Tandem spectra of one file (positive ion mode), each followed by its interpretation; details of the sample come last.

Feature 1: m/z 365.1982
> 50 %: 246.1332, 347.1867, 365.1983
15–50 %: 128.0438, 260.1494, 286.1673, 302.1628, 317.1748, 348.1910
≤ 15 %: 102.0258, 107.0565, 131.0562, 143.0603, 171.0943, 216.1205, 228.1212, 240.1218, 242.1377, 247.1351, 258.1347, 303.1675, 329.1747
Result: Precursor loses H2O to 347.1867. Small ions: 143.0603 C9H7N2+. RT = 2.8 min

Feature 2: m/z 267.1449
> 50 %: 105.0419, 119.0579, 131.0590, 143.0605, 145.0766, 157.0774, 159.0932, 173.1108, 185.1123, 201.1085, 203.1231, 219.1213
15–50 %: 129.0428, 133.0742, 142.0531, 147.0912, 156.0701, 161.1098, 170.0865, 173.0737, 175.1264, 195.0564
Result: Small ions: 147.0912 C9H11N2+, 143.0605 C9H7N2+. RT = 2.9 min

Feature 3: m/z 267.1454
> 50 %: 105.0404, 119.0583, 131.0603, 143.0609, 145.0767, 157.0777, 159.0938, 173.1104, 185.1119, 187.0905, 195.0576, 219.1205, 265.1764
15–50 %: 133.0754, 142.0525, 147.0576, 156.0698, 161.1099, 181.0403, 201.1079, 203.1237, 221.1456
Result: Small ions: 133.0754 C8H9N2+, 131.0603 C8H7N2+. RT = 2.9 min

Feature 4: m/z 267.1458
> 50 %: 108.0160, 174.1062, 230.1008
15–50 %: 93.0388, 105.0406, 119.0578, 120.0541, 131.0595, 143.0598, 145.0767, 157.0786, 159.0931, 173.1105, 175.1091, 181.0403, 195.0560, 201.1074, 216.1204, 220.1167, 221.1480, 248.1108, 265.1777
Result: Small ions: 143.0598 C9H7N2+, 131.0595 C8H7N2+. RT = 2.9 min

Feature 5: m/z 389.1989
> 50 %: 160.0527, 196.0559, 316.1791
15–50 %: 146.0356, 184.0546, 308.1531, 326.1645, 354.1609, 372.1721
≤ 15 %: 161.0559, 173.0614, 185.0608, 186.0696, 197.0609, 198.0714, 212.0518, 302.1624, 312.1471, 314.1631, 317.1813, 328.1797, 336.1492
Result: Precursor loses NH3 to 372.1721, H2O + NH3 to 354.1609. RT = 2.9 min

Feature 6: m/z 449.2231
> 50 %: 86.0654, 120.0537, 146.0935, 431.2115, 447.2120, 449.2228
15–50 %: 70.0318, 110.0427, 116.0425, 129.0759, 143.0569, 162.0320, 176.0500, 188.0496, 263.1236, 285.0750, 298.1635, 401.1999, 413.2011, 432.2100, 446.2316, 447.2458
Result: Precursor loses H2O to 431.2115, 2 H2O to 413.2011. RT = 3.0 min

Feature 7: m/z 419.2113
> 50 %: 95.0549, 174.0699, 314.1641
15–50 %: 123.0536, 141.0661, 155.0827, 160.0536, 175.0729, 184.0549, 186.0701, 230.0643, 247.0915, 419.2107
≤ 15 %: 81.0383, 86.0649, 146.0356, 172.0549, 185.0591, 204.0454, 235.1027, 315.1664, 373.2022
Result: Small ions: 141.0661 C6H9N2O2+. RT = 3.0 min

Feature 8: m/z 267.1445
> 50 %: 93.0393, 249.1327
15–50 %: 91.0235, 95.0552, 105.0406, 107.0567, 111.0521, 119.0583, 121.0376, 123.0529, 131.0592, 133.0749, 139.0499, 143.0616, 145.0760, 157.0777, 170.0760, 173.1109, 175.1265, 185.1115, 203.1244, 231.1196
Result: Precursor loses H2O to 249.1327. Small ions: 145.0760 C9H9N2+, 139.0499 C6H7N2O2+. RT = 3.1 min

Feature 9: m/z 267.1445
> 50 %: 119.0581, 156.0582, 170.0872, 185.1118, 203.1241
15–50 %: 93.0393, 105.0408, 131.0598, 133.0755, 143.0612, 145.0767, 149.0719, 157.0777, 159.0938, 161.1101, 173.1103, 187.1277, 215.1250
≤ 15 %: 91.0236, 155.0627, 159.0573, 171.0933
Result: Small ions: 133.0755 C8H9N2+, 131.0598 C8H7N2+. RT = 3.1 min

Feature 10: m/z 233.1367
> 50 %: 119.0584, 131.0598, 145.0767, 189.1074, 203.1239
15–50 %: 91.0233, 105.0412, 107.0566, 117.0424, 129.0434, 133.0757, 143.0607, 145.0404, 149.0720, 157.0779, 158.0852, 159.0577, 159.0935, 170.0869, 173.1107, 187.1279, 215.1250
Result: Precursor loses H2O to 215.1250. RT = 3.1 min

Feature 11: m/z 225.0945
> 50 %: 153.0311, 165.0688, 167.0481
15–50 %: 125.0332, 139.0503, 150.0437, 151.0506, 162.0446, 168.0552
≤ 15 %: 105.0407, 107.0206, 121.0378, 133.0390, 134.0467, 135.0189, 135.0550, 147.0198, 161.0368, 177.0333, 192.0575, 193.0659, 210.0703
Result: Not annotated. RT = 3.3 min

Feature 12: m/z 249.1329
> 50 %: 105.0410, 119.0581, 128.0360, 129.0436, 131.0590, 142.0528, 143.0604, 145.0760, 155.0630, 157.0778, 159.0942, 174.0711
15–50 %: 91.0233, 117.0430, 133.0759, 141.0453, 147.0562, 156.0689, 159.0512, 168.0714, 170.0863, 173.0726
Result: Small ions: 145.0760 C9H9N2+, 143.0604 C9H7N2+, 133.0759 C8H9N2+. RT = 3.4 min

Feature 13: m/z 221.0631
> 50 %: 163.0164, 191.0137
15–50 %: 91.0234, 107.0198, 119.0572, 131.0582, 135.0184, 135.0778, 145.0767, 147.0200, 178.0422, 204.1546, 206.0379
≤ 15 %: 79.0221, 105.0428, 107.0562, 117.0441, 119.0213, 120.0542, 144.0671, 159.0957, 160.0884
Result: No annotation. RT = 3.4 min

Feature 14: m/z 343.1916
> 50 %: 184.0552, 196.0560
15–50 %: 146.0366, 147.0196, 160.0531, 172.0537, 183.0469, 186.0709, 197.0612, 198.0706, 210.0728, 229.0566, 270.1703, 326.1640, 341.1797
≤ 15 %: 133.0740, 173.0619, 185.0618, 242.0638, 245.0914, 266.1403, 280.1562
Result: Precursor loses NH3 to 326.1640. RT = 3.5 min

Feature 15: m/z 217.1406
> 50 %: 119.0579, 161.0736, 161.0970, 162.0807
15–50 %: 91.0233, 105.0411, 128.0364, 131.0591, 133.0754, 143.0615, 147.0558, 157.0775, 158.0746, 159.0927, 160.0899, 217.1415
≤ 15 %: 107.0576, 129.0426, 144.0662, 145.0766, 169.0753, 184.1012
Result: Unknown. RT = 3.5 min

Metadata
Sample origin: Asterophora lycoperdoides
Instrument: impact HD
Run details: extract: methanol; material: mushroom fruiting body tissue; setting: wild collected, mushroom festival, rural
Dataset: Mount Pisgah Mushrooms 2019 Samples
Repository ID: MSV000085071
